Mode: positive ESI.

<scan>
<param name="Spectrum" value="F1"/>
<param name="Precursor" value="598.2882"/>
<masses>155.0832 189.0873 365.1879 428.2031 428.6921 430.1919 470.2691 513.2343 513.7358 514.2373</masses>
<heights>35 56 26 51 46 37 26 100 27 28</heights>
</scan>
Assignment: No annotation. tR 2.8 min.

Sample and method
Species named by the depositors: Homo sapiens
Acquired on: maXis
Preparation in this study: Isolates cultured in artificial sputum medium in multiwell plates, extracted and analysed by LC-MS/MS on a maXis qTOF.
Material: culture
Medium: artificial sputum medium
Data set: CF Strains ASM Media
